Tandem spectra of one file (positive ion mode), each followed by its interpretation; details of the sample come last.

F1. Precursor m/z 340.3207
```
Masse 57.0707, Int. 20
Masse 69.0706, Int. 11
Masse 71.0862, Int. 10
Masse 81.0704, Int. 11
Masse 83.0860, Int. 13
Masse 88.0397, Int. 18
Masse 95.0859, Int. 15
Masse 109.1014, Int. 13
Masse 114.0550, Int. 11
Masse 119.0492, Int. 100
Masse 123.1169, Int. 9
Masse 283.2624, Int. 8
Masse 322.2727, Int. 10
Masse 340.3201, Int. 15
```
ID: Composition C21H42NO2+; not identified further. The spectrum may be mixed. Elutes at 617 s. Collision energy 30.

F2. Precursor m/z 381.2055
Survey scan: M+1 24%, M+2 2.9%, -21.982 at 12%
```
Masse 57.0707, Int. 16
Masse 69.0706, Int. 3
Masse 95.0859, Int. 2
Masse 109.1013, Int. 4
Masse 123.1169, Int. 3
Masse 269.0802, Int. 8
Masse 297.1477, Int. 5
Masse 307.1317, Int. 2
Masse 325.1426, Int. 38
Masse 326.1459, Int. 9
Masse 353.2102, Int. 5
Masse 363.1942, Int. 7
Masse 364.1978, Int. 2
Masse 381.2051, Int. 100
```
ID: Mass differences fit C4H8 to 325.1426. Peaks explained: 109.1013 C8H13+, 69.0706 C5H9+, 57.0707 C4H9+. Ion C24H29O4+, likely [M+H]+ of C24H28O4; structure open. Elutes at 624 s. Collision energy 30.

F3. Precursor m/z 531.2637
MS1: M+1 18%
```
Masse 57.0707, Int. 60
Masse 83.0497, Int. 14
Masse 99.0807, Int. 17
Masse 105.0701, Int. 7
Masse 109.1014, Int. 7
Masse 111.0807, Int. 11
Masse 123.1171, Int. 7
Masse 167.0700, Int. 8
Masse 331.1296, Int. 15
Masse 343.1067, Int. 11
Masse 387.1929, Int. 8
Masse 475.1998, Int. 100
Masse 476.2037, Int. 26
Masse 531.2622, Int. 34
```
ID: By mass alone: 111.0807 C7H11O+, 109.1014 C8H13+, 105.0701 C8H9+, 99.0807 C6H11O+, 83.0497 C5H7O+. No confident formula. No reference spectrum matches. Elutes at 618 s. Collision energy 30.

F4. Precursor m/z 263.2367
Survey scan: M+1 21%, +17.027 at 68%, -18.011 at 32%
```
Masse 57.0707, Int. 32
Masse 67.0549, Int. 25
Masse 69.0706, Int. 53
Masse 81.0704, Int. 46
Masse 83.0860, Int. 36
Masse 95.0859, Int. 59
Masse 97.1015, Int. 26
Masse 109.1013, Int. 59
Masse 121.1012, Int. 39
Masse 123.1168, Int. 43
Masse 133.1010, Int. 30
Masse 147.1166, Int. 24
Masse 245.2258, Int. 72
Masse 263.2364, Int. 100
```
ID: Mass differences fit H2O to 245.2258. Fragment formulas: 109.1013 C8H13+, 95.0859 C7H11+, 69.0706 C5H9+. Composition C18H31O+; not identified further. Elutes at 618 s. Collision energy 30.

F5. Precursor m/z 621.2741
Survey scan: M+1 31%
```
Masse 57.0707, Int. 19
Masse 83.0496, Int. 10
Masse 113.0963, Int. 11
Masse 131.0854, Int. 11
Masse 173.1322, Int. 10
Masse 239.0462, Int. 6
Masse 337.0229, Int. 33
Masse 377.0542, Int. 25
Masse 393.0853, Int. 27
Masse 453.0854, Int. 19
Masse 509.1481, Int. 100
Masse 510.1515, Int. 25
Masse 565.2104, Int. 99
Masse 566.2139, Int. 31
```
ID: By mass alone: 173.1322 C13H17+, 131.0854 C10H11+, 113.0963 C7H13O+, 83.0496 C5H7O+. No confident formula. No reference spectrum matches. Elutes at 624 s. Collision energy 30.

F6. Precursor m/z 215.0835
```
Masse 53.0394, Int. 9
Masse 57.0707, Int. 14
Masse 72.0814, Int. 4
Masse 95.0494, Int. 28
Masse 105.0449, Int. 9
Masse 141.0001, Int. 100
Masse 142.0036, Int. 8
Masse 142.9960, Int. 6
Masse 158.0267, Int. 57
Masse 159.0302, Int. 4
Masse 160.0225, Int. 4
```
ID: By mass alone: 105.0449 C6H5N2+, 95.0494 C6H7O+. No confident formula. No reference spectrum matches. The spectrum may be mixed. Elutes at 623 s. Collision energy 30.

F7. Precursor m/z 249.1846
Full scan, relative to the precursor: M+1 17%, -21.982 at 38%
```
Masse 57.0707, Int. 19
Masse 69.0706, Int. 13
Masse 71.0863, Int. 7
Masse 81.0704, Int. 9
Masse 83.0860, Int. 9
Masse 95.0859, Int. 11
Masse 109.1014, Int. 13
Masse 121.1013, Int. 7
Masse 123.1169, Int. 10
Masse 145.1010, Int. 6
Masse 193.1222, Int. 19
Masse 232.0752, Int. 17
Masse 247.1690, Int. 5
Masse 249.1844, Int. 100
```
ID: Mass differences fit C4H8 to 193.1222. Ion C16H25O2+, likely [M+H]+ of C16H24O2; structure open. Elutes at 618 s. Collision energy 30.

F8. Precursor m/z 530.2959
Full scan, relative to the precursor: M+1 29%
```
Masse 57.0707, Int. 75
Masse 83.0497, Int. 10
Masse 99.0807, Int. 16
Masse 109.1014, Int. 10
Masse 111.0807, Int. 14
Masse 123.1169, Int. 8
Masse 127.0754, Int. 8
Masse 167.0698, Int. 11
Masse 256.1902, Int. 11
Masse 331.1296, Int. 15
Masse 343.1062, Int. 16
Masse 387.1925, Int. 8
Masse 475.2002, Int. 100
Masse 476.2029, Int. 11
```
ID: By mass alone: 127.0754 C7H11O2+, 111.0807 C7H11O+, 109.1014 C8H13+, 99.0807 C6H11O+, 83.0497 C5H7O+. No confident formula. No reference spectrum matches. Elutes at 619 s. Collision energy 30.

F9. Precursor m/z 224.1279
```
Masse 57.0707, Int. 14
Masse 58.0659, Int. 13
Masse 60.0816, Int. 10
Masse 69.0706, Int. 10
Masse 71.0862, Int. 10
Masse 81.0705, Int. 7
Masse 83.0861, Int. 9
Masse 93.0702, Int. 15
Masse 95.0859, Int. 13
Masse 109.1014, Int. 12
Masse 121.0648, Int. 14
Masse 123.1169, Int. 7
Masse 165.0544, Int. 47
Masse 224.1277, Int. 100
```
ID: Mass differences fit C3H9N to 165.0544, C5H7NO3 to 95.0859. Best ion formula, uncertain: C12H18NO3+. Elutes at 621 s. Collision energy 30.

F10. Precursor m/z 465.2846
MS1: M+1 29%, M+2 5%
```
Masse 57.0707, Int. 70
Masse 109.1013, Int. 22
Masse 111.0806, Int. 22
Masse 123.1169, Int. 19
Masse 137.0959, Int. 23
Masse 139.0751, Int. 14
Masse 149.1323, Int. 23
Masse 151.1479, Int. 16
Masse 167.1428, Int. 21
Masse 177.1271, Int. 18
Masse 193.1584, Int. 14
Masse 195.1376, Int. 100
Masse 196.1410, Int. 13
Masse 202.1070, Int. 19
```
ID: Best ion formula, uncertain: C26H41O7+. Elutes at 622 s. Collision energy 30.

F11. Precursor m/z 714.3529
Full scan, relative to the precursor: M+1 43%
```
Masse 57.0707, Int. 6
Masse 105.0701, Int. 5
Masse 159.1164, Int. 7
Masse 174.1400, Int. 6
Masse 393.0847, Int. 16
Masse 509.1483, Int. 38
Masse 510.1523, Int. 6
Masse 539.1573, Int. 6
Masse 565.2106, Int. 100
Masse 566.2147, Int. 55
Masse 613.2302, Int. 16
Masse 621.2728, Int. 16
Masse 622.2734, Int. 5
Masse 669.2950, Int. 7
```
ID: By mass alone: 105.0701 C8H9+. No confident formula. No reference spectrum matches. Elutes at 620 s. Collision energy 30.

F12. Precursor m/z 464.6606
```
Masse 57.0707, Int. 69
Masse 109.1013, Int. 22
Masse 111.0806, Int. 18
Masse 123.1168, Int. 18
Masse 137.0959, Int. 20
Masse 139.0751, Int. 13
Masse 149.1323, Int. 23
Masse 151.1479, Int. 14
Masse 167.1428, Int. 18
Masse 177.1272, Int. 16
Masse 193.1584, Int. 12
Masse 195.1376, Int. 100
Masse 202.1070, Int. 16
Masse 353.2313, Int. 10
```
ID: By mass alone: 151.1479 C11H19+, 149.1323 C11H17+, 111.0806 C7H11O+, 109.1013 C8H13+. No confident formula. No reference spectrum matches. The spectrum may be mixed. Elutes at 622 s. Collision energy 30.

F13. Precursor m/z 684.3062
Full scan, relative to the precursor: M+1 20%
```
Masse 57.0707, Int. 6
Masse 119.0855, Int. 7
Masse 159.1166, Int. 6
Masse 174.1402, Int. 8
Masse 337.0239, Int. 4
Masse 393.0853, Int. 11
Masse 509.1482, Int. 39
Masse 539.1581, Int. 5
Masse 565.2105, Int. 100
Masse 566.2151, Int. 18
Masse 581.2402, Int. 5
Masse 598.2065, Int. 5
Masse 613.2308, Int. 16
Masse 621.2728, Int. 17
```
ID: By mass alone: 159.1166 C12H15+, 119.0855 C9H11+. No confident formula. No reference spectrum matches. Elutes at 621 s. Collision energy 30.

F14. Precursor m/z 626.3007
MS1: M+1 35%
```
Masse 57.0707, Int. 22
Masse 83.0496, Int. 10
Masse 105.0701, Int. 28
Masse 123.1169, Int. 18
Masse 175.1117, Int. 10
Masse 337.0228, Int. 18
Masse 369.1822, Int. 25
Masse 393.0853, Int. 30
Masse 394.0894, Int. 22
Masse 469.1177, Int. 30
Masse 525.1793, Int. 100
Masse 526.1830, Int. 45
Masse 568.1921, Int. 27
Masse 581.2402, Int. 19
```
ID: By mass alone: 105.0701 C8H9+, 83.0496 C5H7O+. No confident formula. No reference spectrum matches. Elutes at 619 s. Collision energy 30.

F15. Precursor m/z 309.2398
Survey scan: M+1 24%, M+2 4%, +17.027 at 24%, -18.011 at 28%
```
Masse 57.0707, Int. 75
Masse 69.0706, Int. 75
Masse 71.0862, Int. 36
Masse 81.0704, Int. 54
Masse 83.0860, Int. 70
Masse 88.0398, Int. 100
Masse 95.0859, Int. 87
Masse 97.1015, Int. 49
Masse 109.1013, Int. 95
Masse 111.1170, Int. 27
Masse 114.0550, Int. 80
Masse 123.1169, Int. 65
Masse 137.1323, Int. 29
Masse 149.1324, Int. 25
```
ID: By mass alone: 109.1013 C8H13+, 95.0859 C7H11+, 88.0398 C3H6NO2+, 83.0860 C6H11+, 69.0706 C5H9+. No confident formula. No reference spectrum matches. Elutes at 618 s. Collision energy 30.

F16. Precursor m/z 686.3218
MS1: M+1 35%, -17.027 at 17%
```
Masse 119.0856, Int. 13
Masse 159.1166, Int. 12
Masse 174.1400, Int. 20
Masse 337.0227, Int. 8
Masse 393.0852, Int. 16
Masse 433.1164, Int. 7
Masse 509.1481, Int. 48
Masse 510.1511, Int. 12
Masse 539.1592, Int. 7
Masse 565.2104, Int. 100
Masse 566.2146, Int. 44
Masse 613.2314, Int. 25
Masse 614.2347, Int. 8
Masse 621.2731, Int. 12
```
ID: By mass alone: 159.1166 C12H15+, 119.0856 C9H11+. No confident formula. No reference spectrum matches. Elutes at 623 s. Collision energy 30.

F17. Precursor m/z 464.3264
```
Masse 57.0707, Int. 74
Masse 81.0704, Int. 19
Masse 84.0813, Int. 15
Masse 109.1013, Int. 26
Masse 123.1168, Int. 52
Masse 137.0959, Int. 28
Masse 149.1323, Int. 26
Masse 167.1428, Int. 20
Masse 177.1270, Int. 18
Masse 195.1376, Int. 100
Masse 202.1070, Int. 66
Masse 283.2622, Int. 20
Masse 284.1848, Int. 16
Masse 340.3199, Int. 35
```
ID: By mass alone: 149.1323 C11H17+, 109.1013 C8H13+, 84.0813 C5H10N+, 81.0704 C6H9+. No confident formula. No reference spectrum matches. The spectrum may be mixed. Elutes at 617 s. Collision energy 30.

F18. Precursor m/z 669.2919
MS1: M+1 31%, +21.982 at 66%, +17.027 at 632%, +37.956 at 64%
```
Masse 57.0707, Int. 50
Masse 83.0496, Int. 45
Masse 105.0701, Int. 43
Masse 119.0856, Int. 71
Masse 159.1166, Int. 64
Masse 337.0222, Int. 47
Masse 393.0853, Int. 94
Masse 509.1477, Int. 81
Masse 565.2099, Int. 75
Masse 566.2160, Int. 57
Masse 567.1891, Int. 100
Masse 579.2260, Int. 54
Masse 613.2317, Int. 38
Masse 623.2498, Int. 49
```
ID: Mass differences fit C2H6O to 623.2498, C4H8 to 613.2317. By mass alone: 159.1166 C12H15+, 119.0856 C9H11+, 105.0701 C8H9+, 83.0496 C5H7O+. Formula candidates: C37H41N4O8+, score 0.09. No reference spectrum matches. Elutes at 616 s. Collision energy 30.

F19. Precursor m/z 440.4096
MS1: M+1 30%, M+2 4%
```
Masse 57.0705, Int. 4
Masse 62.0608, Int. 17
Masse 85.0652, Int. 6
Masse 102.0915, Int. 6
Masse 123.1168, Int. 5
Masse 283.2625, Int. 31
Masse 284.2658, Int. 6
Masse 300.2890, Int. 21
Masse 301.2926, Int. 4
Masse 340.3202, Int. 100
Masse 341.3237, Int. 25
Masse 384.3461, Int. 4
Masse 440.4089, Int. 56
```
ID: Main product ions: 85.0652 C5H9O+, 62.0608 C2H8NO+. Ion C27H54NO3+, likely [M+H]+ of C27H53NO3; structure open. Elutes at 623 s. Collision energy 30.

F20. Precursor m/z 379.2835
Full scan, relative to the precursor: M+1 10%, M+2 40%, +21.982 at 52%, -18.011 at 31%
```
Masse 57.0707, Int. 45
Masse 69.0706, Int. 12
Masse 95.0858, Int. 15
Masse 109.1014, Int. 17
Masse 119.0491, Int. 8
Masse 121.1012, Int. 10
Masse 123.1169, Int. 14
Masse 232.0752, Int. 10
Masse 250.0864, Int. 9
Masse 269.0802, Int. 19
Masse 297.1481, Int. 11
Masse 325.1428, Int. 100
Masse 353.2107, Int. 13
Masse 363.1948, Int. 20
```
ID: Fragment formulas: 109.1014 C8H13+, 95.0858 C7H11+, 69.0706 C5H9+, 57.0707 C4H9+. Best ion formula, uncertain: C23H39O4+. Much of the strong signal is not assigned to this ion. Elutes at 621 s. Collision energy 30.

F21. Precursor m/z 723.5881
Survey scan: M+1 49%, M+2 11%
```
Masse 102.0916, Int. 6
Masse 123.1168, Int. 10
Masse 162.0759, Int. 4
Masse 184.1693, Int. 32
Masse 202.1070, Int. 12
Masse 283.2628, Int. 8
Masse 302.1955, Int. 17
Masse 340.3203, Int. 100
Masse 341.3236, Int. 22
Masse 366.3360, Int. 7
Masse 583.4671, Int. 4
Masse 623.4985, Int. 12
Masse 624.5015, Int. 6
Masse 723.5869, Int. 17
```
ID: Best ion formula, uncertain: C42H79N2O7+. Elutes at 619 s. Collision energy 30.

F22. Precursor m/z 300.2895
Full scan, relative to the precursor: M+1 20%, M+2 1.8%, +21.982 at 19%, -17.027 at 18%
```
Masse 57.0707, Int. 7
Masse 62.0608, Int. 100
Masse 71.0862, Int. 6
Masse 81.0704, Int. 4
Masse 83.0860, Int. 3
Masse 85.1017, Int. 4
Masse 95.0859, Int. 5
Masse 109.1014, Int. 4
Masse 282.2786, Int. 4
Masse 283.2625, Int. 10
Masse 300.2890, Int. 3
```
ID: Likely Palmitoylethanolamide, CCCCCCCCCCCCCCCC(=O)NCCO or a close isomer (C18H37NO2, [M+H]+). Class: Organonitrogen compounds. Elutes at 619 s. Collision energy 30.
Ranked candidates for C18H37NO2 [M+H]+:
0.88 Palmitoylethanolamide, CCCCCCCCCCCCCCCC(=O)NCCO
0.12 none of these

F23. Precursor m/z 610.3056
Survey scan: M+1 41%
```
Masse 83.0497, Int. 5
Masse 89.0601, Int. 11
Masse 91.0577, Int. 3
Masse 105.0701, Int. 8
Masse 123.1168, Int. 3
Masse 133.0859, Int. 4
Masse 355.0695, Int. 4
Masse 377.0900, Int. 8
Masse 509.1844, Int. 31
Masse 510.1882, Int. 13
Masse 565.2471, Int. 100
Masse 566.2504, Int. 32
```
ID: By mass alone: 105.0701 C8H9+, 89.0601 C4H9O2+. No confident formula. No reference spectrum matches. Elutes at 624 s. Collision energy 30.

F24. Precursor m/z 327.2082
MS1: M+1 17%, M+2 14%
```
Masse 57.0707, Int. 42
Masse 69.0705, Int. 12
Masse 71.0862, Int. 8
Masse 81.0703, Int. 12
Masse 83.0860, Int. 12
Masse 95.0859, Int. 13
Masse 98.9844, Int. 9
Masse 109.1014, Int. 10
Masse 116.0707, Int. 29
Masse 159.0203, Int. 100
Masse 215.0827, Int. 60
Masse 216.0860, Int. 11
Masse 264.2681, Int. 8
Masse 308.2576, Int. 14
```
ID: By mass alone: 116.0707 C5H10NO2+, 95.0859 C7H11+, 83.0860 C6H11+, 81.0703 C6H9+, 69.0705 C5H9+. No confident formula. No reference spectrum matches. Elutes at 623 s. Collision energy 30.

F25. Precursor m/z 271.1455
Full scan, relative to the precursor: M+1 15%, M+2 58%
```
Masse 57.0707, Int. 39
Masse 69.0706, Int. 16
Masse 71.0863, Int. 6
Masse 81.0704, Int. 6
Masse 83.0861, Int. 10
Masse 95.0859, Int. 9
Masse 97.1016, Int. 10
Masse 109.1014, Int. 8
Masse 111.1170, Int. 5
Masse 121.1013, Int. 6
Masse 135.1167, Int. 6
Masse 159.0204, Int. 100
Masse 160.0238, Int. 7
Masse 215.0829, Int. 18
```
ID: Mass differences fit C4H8 to 215.0829. Best ion formula, uncertain: C14H24O3P+. This spectrum alone may not be enough to confirm it. Elutes at 620 s. Collision energy 30.
Ranked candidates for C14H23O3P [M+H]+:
0.23 (2,4-ditert-butylphenyl) dihydrogen phosphite, CC(C)(C)c1ccc(OP(O)O)c(C(C)(C)C)c1
0.77 none of these

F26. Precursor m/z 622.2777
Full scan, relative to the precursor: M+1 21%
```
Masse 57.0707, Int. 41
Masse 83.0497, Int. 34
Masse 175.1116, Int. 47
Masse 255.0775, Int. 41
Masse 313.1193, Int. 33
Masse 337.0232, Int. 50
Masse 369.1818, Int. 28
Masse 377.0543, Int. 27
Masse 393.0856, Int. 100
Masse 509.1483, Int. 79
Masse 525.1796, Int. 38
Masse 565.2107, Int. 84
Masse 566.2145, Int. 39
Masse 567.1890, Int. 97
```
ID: By mass alone: 83.0497 C5H7O+. No confident formula. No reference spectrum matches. Elutes at 620 s. Collision energy 30.

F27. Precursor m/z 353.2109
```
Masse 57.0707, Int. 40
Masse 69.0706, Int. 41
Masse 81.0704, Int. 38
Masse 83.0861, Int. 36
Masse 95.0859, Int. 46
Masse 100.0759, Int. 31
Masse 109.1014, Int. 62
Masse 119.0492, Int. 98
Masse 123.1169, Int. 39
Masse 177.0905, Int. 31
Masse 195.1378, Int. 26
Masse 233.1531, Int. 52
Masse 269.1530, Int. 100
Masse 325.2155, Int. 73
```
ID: Fragments: 233.1531 C15H21O2+, 119.0492 C8H7O+, 109.1014 C8H13+, 95.0859 C7H11+, 69.0706 C5H9+, 57.0707 C4H9+. Best ion formula, uncertain: C23H29O3+. The spectrum may be mixed. Elutes at 617 s. Collision energy 30.

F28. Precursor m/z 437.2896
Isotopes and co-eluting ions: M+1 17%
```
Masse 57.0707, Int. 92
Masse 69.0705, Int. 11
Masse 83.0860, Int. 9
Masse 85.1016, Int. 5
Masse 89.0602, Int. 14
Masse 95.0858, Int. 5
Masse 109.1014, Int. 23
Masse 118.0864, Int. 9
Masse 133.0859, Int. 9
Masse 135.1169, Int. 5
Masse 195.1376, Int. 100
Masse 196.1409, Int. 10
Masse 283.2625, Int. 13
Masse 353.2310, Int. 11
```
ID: Main product ions: 195.1376 C12H19O2+, 109.1014 C8H13+, 95.0858 C7H11+, 83.0860 C6H11+, 69.0705 C5H9+, 57.0707 C4H9+. Best ion formula, uncertain: C25H41O6+. Elutes at 623 s. Collision energy 30.

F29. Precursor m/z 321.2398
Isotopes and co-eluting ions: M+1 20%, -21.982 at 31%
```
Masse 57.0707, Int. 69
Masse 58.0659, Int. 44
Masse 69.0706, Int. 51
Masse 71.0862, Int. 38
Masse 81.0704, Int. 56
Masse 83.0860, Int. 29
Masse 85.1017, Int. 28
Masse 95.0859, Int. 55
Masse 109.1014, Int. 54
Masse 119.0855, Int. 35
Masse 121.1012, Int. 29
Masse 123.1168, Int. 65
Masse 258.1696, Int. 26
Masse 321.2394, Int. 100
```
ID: Ion C18H34NaO3+, likely [M+Na]+ of C18H34O3; structure open. Elutes at 621 s. Collision energy 30.
Ranked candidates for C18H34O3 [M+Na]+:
0.09 FA 18:1+1O, CCCCCCCCC1OC1CCCCCCCC(=O)O
0.04 12-Oxooctadecanoic acid, CCCCCCC(=O)CCCCCCCCCCC(=O)O
0.87 none of these

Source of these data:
Sample origin: Cricetulus griseus
MS platform: Thermo Q Exactive Orbitrap
This injection: extract: acidified chloroform/methanol (1:2); material: Golgi membrane from CHO cells; chromatography: Reversed phase; ACQUITY BEH C8 column (2.1 × 100 mm, 1.7 µm); Golgi membrane sample
Data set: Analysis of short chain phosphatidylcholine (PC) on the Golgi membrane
